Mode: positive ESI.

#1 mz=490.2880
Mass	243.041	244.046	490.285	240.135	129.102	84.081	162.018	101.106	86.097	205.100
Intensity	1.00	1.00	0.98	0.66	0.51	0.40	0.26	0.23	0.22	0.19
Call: Low-mass fragments fit 101.106 C5H13N2+, 86.097 C5H12N+, 84.081 C5H10N+. Commonly read as 86.097 (leucine or isoleucine immonium), 84.081 (lysine or pipecolate immonium), though other structures fit.

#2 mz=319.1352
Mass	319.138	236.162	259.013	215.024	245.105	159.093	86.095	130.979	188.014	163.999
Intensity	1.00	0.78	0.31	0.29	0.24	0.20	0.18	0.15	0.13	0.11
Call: Low-mass fragments fit 86.095 C5H12N+. Commonly read as 86.095 (leucine or isoleucine immonium), though other structures fit.

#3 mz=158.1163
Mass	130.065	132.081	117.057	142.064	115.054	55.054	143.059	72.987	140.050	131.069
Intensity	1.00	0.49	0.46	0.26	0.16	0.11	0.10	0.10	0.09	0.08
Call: Low-mass fragments fit 55.054 C4H7+.

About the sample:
Sample origin: Homo sapiens
MS platform: 6545 Q-TOF LC/MS
Study: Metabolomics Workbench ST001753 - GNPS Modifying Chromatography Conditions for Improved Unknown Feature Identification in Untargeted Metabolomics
Tags: GNPS
